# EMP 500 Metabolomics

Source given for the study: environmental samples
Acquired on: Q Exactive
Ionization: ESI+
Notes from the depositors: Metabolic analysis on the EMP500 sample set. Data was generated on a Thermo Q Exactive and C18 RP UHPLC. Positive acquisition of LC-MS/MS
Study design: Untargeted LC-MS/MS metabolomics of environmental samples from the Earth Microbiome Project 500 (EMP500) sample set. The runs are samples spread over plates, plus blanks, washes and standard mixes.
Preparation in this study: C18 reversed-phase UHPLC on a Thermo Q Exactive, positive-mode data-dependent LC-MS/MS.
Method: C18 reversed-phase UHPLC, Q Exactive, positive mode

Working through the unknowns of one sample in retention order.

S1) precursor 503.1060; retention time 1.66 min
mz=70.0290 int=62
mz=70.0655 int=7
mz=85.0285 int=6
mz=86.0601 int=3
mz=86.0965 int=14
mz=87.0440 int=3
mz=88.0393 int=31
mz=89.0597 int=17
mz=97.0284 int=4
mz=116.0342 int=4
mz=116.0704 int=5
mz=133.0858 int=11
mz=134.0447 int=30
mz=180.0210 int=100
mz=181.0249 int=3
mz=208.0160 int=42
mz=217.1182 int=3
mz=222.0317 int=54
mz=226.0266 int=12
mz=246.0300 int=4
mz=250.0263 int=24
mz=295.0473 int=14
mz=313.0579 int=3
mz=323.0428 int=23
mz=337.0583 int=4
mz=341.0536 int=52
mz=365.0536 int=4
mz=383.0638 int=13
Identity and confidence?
Losses from the precursor: C6H10O5 to 341.0536, C6H12O6 to 323.0428. Small ions: 89.0597 C4H9O2+, 88.0393 C3H6NO2+, 86.0965 C5H12N+, 85.0285 C4H5O2+, 70.0655 C4H8N+, 70.0290 C3H4NO+. Commonly read as 89.0597 (polyethylene glycol unit), though other structures fit.

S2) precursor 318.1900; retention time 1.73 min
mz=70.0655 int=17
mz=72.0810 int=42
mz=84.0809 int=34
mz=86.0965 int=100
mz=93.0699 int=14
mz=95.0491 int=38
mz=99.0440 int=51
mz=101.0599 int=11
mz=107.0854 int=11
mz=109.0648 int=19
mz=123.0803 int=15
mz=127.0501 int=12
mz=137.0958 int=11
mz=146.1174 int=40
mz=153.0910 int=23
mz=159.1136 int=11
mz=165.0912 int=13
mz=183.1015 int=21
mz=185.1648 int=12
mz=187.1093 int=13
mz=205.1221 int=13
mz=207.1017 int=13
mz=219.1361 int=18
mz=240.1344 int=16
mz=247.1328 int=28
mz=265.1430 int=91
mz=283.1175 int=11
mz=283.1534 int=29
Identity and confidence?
Tentative composition C15H28NO6+. This scan alone may not settle the call.
Peak assignments: m/z 70.0655 C4H8N+ | m/z 72.0810 C4H10N+ | m/z 84.0809 C5H10N+ | m/z 86.0965 C5H12N+ | m/z 93.0699 C7H9+ | m/z 95.0491 C6H7O+ | m/z 99.0440 C5H7O2+ | m/z 101.0599 C5H9O2+ | m/z 107.0854 C8H11+ | m/z 109.0648 C7H9O+ | m/z 123.0803 C8H11O+ | m/z 137.0958 C9H13O+ | m/z 146.1174 C7H16NO2+ | m/z 153.0910 C9H13O2+ | m/z 165.0912 C10H13O2+ | m/z 183.1015 C10H15O3+ | m/z 205.1221 C13H17O2+ | m/z 207.1017 C12H15O3+ | m/z 240.1344 C13H20O4+• | m/z 247.1328 C15H19O3+ (H9NO3 lost) | m/z 265.1430 C15H21O4+ (2 H2O + NH3 lost) | m/z 283.1534 C15H23O5+ (H2O + NH3 lost)

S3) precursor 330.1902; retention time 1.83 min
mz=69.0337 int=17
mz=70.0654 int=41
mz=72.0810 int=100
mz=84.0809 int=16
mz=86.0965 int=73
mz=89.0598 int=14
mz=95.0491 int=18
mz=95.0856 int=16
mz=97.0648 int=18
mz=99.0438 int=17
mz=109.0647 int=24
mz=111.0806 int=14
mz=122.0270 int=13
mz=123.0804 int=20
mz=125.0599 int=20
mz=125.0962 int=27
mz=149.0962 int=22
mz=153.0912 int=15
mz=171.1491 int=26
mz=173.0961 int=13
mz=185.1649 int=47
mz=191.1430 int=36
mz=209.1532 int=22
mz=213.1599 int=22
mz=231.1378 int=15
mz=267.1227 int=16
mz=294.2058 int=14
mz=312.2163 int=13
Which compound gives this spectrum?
Tentative composition C16H28NO6+. This scan alone may not settle the call.
Peak assignments: m/z 69.0337 C4H5O+ | m/z 70.0654 C4H8N+ | m/z 72.0810 C4H10N+ | m/z 84.0809 C5H10N+ | m/z 86.0965 C5H12N+ | m/z 89.0598 C4H9O2+ | m/z 95.0491 C6H7O+ | m/z 95.0856 C7H11+ | m/z 97.0648 C6H9O+ | m/z 99.0438 C5H7O2+ | m/z 109.0647 C7H9O+ | m/z 111.0806 C7H11O+ | m/z 123.0804 C8H11O+ | m/z 125.0599 C7H9O2+ | m/z 125.0962 C8H13O+ | m/z 149.0962 C10H13O+ | m/z 153.0912 C9H13O2+ | m/z 173.0961 C12H13O+ | m/z 191.1430 C13H19O+ | m/z 209.1532 C13H21O2+ | m/z 231.1378 C15H19O2+ (CH9NO4 lost) | m/z 267.1227 C14H19O5+ (C2H9NO lost)

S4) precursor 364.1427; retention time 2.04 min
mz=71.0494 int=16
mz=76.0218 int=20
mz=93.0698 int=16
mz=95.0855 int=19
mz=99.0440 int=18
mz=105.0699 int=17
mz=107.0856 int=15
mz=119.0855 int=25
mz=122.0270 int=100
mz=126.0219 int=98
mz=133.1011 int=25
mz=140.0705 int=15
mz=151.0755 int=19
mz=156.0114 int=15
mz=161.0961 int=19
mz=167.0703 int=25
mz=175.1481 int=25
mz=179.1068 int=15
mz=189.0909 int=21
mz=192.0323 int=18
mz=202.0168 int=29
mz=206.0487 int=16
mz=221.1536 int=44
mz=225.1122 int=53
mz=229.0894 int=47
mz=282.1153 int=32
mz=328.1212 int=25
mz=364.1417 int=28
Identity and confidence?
C15H26NO7S+; most likely C15H25NO7S as [M+H]+. No structure assigned.
Peak assignments: m/z 71.0494 C4H7O+ | m/z 76.0218 C2H6NS+ | m/z 93.0698 C7H9+ | m/z 95.0855 C7H11+ | m/z 99.0440 C5H7O2+ | m/z 105.0699 C8H9+ | m/z 107.0856 C8H11+ | m/z 119.0855 C9H11+ | m/z 122.0270 C3H8NO2S+ | m/z 126.0219 C2H8NO3S+ | m/z 133.1011 C10H13+ | m/z 140.0705 C7H10NO2+ | m/z 151.0755 C9H11O2+ | m/z 156.0114 C6H6NO2S+ | m/z 161.0961 C11H13O+ | m/z 167.0703 C9H11O3+ | m/z 175.1481 C13H19+ | m/z 179.1068 C11H15O2+ | m/z 189.0909 C12H13O2+ | m/z 192.0323 C6H10NO4S+ | m/z 202.0168 C7H8NO4S+ | m/z 206.0487 C7H12NO4S+ | m/z 221.1536 C14H21O2+ | m/z 225.1122 C12H17O4+ | m/z 229.0894 C11H17O3S+ | m/z 282.1153 C14H20NO3S+ (CH6O4 lost) | m/z 328.1212 C15H22NO5S+ (2 H2O lost) | m/z 364.1417 C15H26NO7S+ (precursor)

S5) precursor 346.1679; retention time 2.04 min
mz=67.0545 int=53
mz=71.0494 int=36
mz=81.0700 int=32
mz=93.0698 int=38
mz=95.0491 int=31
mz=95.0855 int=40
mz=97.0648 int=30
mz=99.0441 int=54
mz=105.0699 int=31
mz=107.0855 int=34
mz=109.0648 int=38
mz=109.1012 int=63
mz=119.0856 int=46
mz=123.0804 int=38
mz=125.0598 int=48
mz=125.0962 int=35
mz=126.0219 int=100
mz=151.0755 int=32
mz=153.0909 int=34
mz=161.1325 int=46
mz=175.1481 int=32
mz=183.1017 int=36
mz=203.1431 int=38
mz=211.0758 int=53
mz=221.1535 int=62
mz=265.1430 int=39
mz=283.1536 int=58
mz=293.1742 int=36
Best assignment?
A weak lead: FA 14:3;O amide of taurine, C16H27NO5S, [M+H]+.
Peak assignments: m/z 67.0545 C5H7+ | m/z 71.0494 C4H7O+ | m/z 81.0700 C6H9+ | m/z 93.0698 C7H9+ | m/z 95.0491 C6H7O+ | m/z 95.0855 C7H11+ | m/z 97.0648 C6H9O+ | m/z 99.0441 C5H7O2+ | m/z 105.0699 C8H9+ | m/z 107.0855 C8H11+ | m/z 109.0648 C7H9O+ | m/z 109.1012 C8H13+ | m/z 119.0856 C9H11+ | m/z 123.0804 C8H11O+ | m/z 125.0598 C7H9O2+ | m/z 125.0962 C8H13O+ | m/z 126.0219 C2H8NO3S+ | m/z 151.0755 C9H11O2+ | m/z 153.0909 C9H13O2+ | m/z 161.1325 C12H17+ | m/z 175.1481 C13H19+ | m/z 183.1017 C10H15O3+ | m/z 203.1431 C14H19O+ | m/z 221.1535 C14H21O2+ | m/z 265.1430 C15H21O4+ (CH7NOS lost) | m/z 283.1536 C15H23O5+ (CH5NS lost)

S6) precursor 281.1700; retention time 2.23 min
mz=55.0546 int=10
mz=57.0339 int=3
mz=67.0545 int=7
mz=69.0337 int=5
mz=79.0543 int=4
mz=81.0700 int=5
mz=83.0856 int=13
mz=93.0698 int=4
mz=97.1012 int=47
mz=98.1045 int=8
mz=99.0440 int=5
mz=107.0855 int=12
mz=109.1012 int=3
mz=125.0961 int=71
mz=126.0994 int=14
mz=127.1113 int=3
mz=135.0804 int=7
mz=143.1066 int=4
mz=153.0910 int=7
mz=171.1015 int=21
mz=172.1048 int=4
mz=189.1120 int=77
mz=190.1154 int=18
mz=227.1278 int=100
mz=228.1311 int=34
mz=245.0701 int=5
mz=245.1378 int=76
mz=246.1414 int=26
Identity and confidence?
Small ions: 107.0855 C8H11+, 97.1012 C7H13+, 83.0856 C6H11+, 67.0545 C5H7+, 55.0546 C4H7+.

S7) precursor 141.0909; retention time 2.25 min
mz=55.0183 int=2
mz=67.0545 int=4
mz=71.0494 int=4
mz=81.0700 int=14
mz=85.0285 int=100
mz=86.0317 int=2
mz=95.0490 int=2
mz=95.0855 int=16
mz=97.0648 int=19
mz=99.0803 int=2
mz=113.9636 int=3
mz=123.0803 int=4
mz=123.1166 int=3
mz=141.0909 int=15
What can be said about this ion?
Ion formula C8H13O2+; adduct and structure open. This scan alone may not settle the call.
Peak assignments: m/z 81.0700 C6H9+ (C2H4O2 lost) | m/z 85.0285 C4H5O2+ (C4H8 lost) | m/z 95.0855 C7H11+ (CH2O2 lost) | m/z 97.0648 C6H9O+ (C2H4O lost) | m/z 123.0803 C8H11O+ (H2O lost) | m/z 141.0909 C8H13O2+ (precursor)

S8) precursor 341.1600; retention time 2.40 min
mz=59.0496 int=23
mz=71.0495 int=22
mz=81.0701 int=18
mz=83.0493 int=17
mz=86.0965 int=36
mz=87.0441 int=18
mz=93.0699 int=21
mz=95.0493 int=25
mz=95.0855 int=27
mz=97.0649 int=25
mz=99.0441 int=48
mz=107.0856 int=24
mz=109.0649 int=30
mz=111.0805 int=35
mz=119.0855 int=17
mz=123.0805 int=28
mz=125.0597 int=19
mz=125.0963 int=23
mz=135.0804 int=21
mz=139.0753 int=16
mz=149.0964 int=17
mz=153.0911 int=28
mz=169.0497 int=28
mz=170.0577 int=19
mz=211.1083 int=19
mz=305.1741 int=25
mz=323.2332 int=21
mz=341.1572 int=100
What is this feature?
Small ions: 149.0964 C10H13O+, 135.0804 C9H11O+, 125.0963 C8H13O+, 125.0597 C7H9O2+, 123.0805 C8H11O+, 119.0855 C9H11+, 111.0805 C7H11O+, 109.0649 C7H9O+, 107.0856 C8H11+, 99.0441 C5H7O2+, 97.0649 C6H9O+, 95.0855 C7H11+, 95.0493 C6H7O+, 93.0699 C7H9+, 87.0441 C4H7O2+, 86.0965 C5H12N+, 83.0493 C5H7O+, 81.0701 C6H9+, 71.0495 C4H7O+, 59.0496 C3H7O+. Commonly read as 86.0965 (leucine or isoleucine immonium), though other structures fit.

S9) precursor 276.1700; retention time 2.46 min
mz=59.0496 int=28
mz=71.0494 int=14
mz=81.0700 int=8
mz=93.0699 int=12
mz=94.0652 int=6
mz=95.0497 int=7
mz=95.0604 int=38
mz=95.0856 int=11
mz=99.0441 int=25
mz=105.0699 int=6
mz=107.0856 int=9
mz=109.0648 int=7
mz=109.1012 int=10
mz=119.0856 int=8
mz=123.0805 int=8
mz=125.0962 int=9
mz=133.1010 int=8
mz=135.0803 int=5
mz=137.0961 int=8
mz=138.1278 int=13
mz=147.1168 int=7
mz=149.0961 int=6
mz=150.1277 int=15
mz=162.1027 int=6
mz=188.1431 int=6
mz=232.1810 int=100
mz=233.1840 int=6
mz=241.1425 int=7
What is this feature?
Ion formula C15H22N3O2+; adduct and structure open. This scan alone may not settle the call.
Ranked candidates for C15H21N3O2 [M+H]+: 0.10 CCCCCc1cccn1C(Cc1cnc[nH]1)C(=O)O (in silico) | 0.90 other
Peak assignments: m/z 59.0496 C3H7O+ | m/z 71.0494 C4H7O+ | m/z 81.0700 C6H9+ | m/z 93.0699 C7H9+ | m/z 94.0652 C6H8N+ | m/z 95.0497 C6H7O+ | m/z 95.0604 C5H7N2+ | m/z 95.0856 C7H11+ | m/z 99.0441 C5H7O2+ | m/z 105.0699 C8H9+ | m/z 107.0856 C8H11+ | m/z 109.0648 C7H9O+ | m/z 109.1012 C8H13+ | m/z 119.0856 C9H11+ | m/z 123.0805 C8H11O+ | m/z 125.0962 C8H13O+ | m/z 133.1010 C10H13+ | m/z 135.0803 C9H11O+ | m/z 137.0961 C9H13O+ | m/z 138.1278 C9H16N+ | m/z 147.1168 C11H15+ | m/z 149.0961 C10H13O+ | m/z 150.1277 C10H16N+ | m/z 162.1027 C9H12N3+ | m/z 188.1431 C13H18N+ (C2H4N2O2 lost) | m/z 232.1810 C14H22N3+ (CO2 lost)

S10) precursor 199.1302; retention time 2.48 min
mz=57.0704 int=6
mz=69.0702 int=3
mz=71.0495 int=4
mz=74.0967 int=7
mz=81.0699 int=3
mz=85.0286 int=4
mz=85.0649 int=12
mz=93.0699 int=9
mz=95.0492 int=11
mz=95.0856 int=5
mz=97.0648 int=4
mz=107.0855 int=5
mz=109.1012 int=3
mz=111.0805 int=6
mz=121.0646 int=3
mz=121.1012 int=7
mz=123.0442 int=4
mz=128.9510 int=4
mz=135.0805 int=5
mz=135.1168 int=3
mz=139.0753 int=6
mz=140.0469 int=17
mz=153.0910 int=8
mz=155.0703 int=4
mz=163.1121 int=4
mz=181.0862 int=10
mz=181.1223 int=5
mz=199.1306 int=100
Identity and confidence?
Small ions: 74.0967 C4H12N+, 57.0704 C4H9+.

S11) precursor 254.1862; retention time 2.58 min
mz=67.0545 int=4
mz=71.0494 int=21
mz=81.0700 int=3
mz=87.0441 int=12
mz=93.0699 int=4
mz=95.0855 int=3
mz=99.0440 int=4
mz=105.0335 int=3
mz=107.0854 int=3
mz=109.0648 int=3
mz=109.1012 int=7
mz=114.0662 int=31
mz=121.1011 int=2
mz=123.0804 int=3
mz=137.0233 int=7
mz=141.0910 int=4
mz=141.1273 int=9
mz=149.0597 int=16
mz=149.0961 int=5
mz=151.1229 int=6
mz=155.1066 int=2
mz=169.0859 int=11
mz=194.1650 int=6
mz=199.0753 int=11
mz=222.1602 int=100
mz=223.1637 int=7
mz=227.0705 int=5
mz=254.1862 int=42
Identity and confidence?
Tentative composition C13H24N3O2+.
Peak assignments: m/z 67.0545 C5H7+ | m/z 71.0494 C4H7O+ | m/z 87.0441 C4H7O2+ | m/z 93.0699 C7H9+ | m/z 99.0440 C5H7O2+ | m/z 109.1012 C8H13+ | m/z 114.0662 C4H8N3O+ | m/z 141.0910 C8H13O2+ | m/z 141.1273 C9H17O+ | m/z 149.0961 C10H13O+ | m/z 151.1229 C9H15N2+ | m/z 194.1650 C11H20N3+ (C2H4O2 lost) | m/z 222.1602 C12H20N3O+ (CH4O lost) | m/z 254.1862 C13H24N3O2+ (precursor)

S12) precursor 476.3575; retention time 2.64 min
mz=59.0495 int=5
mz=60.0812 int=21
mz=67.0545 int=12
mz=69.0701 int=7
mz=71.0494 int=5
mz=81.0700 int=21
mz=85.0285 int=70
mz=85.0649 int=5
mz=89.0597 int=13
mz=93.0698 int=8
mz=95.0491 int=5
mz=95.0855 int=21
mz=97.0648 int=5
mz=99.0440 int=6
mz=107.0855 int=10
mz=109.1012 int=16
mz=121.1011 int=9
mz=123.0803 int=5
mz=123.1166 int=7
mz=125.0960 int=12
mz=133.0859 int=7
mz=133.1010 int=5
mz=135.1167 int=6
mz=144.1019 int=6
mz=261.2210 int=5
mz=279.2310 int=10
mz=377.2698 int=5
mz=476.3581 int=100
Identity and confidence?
A weak lead: CAR 18:0;O3, C25H49NO7, [M+H]+.
Peak assignments: m/z 59.0495 C3H7O+ | m/z 60.0812 C3H10N+ | m/z 67.0545 C5H7+ | m/z 69.0701 C5H9+ | m/z 71.0494 C4H7O+ | m/z 81.0700 C6H9+ | m/z 85.0285 C4H5O2+ | m/z 85.0649 C5H9O+ | m/z 93.0698 C7H9+ | m/z 95.0491 C6H7O+ | m/z 95.0855 C7H11+ | m/z 97.0648 C6H9O+ | m/z 99.0440 C5H7O2+ | m/z 107.0855 C8H11+ | m/z 109.1012 C8H13+ | m/z 121.1011 C9H13+ | m/z 123.0803 C8H11O+ | m/z 123.1166 C9H15+ | m/z 125.0960 C8H13O+ | m/z 133.1010 C10H13+ | m/z 135.1167 C10H15+ | m/z 144.1019 C7H14NO2+ | m/z 261.2210 C18H29O+ | m/z 377.2698 C23H37O4+ (C2H13NO3 lost) | m/z 476.3581 C25H50NO7+ (precursor)

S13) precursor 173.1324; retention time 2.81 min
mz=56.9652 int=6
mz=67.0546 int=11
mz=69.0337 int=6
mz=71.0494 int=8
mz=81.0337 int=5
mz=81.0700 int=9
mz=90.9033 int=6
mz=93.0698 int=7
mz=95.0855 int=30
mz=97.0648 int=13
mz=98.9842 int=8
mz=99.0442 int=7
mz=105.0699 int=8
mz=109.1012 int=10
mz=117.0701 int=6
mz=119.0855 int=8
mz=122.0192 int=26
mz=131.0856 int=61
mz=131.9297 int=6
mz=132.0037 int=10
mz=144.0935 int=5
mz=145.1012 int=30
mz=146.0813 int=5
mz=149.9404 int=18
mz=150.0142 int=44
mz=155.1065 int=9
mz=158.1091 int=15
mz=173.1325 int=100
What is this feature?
Tentative composition C13H17+.
Peak assignments: m/z 67.0546 C5H7+ | m/z 81.0700 C6H9+ (C7H8 lost) | m/z 93.0698 C7H9+ (C6H8 lost) | m/z 95.0855 C7H11+ (C6H6 lost) | m/z 105.0699 C8H9+ (C5H8 lost) | m/z 109.1012 C8H13+ (C5H4 lost) | m/z 117.0701 C9H9+ (C4H8 lost) | m/z 119.0855 C9H11+ (C4H6 lost) | m/z 131.0856 C10H11+ (C3H6 lost) | m/z 145.1012 C11H13+ (C2H4 lost) | m/z 158.1091 C12H14+• | m/z 173.1325 C13H17+ (precursor)

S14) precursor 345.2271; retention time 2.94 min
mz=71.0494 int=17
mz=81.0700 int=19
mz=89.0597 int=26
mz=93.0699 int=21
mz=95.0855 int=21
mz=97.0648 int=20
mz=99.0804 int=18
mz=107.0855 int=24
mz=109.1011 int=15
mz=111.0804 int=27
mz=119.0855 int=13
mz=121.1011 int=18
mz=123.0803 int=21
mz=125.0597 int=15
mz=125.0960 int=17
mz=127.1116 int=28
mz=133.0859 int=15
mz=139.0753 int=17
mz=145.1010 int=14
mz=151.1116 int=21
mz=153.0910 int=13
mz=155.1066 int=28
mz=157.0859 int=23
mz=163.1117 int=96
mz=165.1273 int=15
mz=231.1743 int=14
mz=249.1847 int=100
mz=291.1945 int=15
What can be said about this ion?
C18H33O6+; most likely C18H32O6 as [M+H]+. No structure assigned.
Ranked candidates for C18H32O6 [M+H]+: 0.06 delta10-13-PhytoF, CCC1OC(C(O)C=CC(O)CCCCCCCC(=O)O)CC1O | 0.04 delta14-9-PhytoF, CCC(O)C=CC(O)C1CC(O)C(CCCCCCCC(=O)O)O1 | 0.90 other
Peak assignments: m/z 71.0494 C4H7O+ | m/z 81.0700 C6H9+ | m/z 89.0597 C4H9O2+ | m/z 93.0699 C7H9+ | m/z 95.0855 C7H11+ | m/z 97.0648 C6H9O+ | m/z 99.0804 C6H11O+ | m/z 107.0855 C8H11+ | m/z 109.1011 C8H13+ | m/z 111.0804 C7H11O+ | m/z 119.0855 C9H11+ | m/z 121.1011 C9H13+ | m/z 123.0803 C8H11O+ | m/z 125.0597 C7H9O2+ | m/z 125.0960 C8H13O+ | m/z 127.1116 C8H15O+ | m/z 133.0859 C6H13O3+ | m/z 139.0753 C8H11O2+ | m/z 145.1010 C11H13+ | m/z 151.1116 C10H15O+ | m/z 153.0910 C9H13O2+ | m/z 155.1066 C9H15O2+ | m/z 157.0859 C8H13O3+ | m/z 163.1117 C11H15O+ | m/z 165.1273 C11H17O+ | m/z 231.1743 C16H23O+ | m/z 249.1847 C16H25O2+ (C2H8O4 lost) | m/z 291.1945 C18H27O3+ (3 H2O lost)

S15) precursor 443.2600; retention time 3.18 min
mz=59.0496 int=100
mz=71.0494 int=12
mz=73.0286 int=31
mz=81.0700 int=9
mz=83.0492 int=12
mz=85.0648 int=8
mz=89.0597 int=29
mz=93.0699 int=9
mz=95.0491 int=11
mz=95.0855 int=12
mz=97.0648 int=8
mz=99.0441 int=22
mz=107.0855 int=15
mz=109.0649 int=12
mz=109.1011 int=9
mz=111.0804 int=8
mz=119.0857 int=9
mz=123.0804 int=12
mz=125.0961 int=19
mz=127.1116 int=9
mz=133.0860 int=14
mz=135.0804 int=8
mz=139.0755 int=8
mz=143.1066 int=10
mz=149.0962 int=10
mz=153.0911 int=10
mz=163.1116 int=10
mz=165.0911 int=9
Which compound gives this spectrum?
Small ions: 149.0962 C10H13O+, 143.1066 C8H15O2+, 133.0860 C6H13O3+, 125.0961 C8H13O+, 119.0857 C9H11+, 111.0804 C7H11O+, 109.1011 C8H13+, 109.0649 C7H9O+, 107.0855 C8H11+, 99.0441 C5H7O2+, 97.0648 C6H9O+, 95.0855 C7H11+, 93.0699 C7H9+, 89.0597 C4H9O2+, 85.0648 C5H9O+, 83.0492 C5H7O+, 81.0700 C6H9+, 73.0286 C3H5O2+, 71.0494 C4H7O+, 59.0496 C3H7O+. Commonly read as 89.0597 (polyethylene glycol unit), though other structures fit.

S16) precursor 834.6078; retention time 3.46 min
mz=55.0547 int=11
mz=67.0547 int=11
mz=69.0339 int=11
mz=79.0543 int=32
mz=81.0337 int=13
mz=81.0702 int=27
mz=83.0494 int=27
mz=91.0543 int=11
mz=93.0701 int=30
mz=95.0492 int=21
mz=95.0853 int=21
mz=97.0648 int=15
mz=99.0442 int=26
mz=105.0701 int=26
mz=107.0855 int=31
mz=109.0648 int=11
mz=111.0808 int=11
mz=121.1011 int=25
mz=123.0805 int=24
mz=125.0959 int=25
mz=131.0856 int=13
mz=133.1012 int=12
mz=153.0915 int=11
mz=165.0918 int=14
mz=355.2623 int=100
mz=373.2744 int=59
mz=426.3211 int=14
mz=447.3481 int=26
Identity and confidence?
Ion formula C48H84NO10+; adduct and structure open. This scan alone may not settle the call.
Peak assignments: m/z 55.0547 C4H7+ | m/z 67.0547 C5H7+ | m/z 69.0339 C4H5O+ | m/z 79.0543 C6H7+ | m/z 81.0337 C5H5O+ | m/z 81.0702 C6H9+ | m/z 83.0494 C5H7O+ | m/z 91.0543 C7H7+ | m/z 93.0701 C7H9+ | m/z 95.0492 C6H7O+ | m/z 95.0853 C7H11+ | m/z 97.0648 C6H9O+ | m/z 99.0442 C5H7O2+ | m/z 105.0701 C8H9+ | m/z 107.0855 C8H11+ | m/z 109.0648 C7H9O+ | m/z 111.0808 C7H11O+ | m/z 121.1011 C9H13+ | m/z 123.0805 C8H11O+ | m/z 125.0959 C8H13O+ | m/z 131.0856 C10H11+ | m/z 133.1012 C10H13+ | m/z 153.0915 C9H13O2+ | m/z 165.0918 C10H13O2+ | m/z 355.2623 C24H35O2+ | m/z 373.2744 C24H37O3+ | m/z 426.3211 C24H44NO5+ | m/z 447.3481 C28H47O4+

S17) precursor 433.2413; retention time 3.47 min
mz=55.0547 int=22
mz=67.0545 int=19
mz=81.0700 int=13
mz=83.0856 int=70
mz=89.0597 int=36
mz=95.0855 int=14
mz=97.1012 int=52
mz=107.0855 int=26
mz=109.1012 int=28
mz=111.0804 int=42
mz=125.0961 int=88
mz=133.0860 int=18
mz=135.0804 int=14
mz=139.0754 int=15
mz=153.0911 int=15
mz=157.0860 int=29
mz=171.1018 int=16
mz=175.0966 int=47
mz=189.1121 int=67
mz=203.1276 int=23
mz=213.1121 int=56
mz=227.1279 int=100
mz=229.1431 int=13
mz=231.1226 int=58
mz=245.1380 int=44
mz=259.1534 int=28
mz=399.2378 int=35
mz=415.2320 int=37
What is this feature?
Tentative composition C21H37O9+.
Peak assignments: m/z 55.0547 C4H7+ | m/z 67.0545 C5H7+ | m/z 81.0700 C6H9+ | m/z 83.0856 C6H11+ | m/z 89.0597 C4H9O2+ | m/z 95.0855 C7H11+ | m/z 97.1012 C7H13+ | m/z 107.0855 C8H11+ | m/z 109.1012 C8H13+ | m/z 111.0804 C7H11O+ | m/z 125.0961 C8H13O+ | m/z 133.0860 C6H13O3+ | m/z 135.0804 C9H11O+ | m/z 139.0754 C8H11O2+ | m/z 153.0911 C9H13O2+ | m/z 157.0860 C8H13O3+ | m/z 171.1018 C9H15O3+ | m/z 175.0966 C8H15O4+ | m/z 189.1121 C9H17O4+ | m/z 203.1276 C10H19O4+ | m/z 213.1121 C11H17O4+ | m/z 227.1279 C12H19O4+ | m/z 229.1431 C12H21O4+ | m/z 231.1226 C11H19O5+ | m/z 245.1380 C12H21O5+ | m/z 259.1534 C13H23O5+ | m/z 415.2320 C21H35O8+ (H2O lost)

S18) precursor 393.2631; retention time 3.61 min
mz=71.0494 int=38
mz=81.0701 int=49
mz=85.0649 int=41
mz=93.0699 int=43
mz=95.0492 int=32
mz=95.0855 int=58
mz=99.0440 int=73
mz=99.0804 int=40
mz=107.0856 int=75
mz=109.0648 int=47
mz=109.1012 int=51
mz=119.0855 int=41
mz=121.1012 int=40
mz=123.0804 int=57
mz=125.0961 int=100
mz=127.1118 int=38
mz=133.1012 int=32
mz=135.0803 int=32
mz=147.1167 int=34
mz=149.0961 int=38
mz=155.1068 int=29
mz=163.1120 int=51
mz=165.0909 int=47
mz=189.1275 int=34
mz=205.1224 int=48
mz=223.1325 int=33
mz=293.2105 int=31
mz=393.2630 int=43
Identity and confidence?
Ion formula C23H37O5+; adduct and structure open. This scan alone may not settle the call.
Peak assignments: m/z 71.0494 C4H7O+ | m/z 81.0701 C6H9+ | m/z 85.0649 C5H9O+ | m/z 93.0699 C7H9+ | m/z 95.0492 C6H7O+ | m/z 95.0855 C7H11+ | m/z 99.0440 C5H7O2+ | m/z 99.0804 C6H11O+ | m/z 107.0856 C8H11+ | m/z 109.0648 C7H9O+ | m/z 109.1012 C8H13+ | m/z 119.0855 C9H11+ | m/z 121.1012 C9H13+ | m/z 123.0804 C8H11O+ | m/z 125.0961 C8H13O+ | m/z 127.1118 C8H15O+ | m/z 133.1012 C10H13+ | m/z 135.0803 C9H11O+ | m/z 147.1167 C11H15+ | m/z 149.0961 C10H13O+ | m/z 155.1068 C9H15O2+ | m/z 163.1120 C11H15O+ | m/z 165.0909 C10H13O2+ | m/z 189.1275 C13H17O+ | m/z 205.1224 C13H17O2+ | m/z 223.1325 C13H19O3+ | m/z 293.2105 C18H29O3+ | m/z 393.2630 C23H37O5+ (precursor)

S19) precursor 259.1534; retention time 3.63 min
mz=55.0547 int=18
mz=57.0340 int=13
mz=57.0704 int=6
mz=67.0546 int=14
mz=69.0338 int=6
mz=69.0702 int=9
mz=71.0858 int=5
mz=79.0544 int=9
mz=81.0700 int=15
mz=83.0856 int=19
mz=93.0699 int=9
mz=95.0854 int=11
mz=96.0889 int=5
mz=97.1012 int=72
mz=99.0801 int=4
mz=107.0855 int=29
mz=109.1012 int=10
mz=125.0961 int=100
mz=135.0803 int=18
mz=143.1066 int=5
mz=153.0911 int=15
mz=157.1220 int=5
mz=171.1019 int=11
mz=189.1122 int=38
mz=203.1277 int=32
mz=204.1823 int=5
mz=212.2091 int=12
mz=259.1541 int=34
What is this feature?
C13H23O5+; most likely C13H22O5 as [M+H]+. No structure assigned.
Ranked candidates for C13H22O5 [M+H]+: 0.05 COC(=O)CCCCCCCC(=O)OCC1CO1 (in silico) | 0.04 9-[(3-methyloxiran-2-yl)methoxy]-9-oxononanoic acid, CC1OC1COC(=O)CCCCCCCC(=O)O | 0.03 10-(oxiran-2-ylmethoxy)-10-oxodecanoic acid, O=C(O)CCCCCCCCC(=O)OCC1CO1 | 0.88 other
Peak assignments: m/z 55.0547 C4H7+ | m/z 57.0340 C3H5O+ | m/z 57.0704 C4H9+ | m/z 67.0546 C5H7+ | m/z 69.0338 C4H5O+ | m/z 69.0702 C5H9+ | m/z 71.0858 C5H11+ | m/z 79.0544 C6H7+ | m/z 81.0700 C6H9+ | m/z 83.0856 C6H11+ | m/z 93.0699 C7H9+ | m/z 95.0854 C7H11+ | m/z 97.1012 C7H13+ | m/z 99.0801 C6H11O+ | m/z 107.0855 C8H11+ | m/z 109.1012 C8H13+ | m/z 125.0961 C8H13O+ | m/z 135.0803 C9H11O+ | m/z 143.1066 C8H15O2+ | m/z 153.0911 C9H13O2+ | m/z 157.1220 C9H17O2+ | m/z 171.1019 C9H15O3+ (C4H8O2 lost) | m/z 189.1122 C9H17O4+ (C4H6O lost) | m/z 203.1277 C10H19O4+ (C3H4O lost) | m/z 259.1541 C13H23O5+ (precursor)
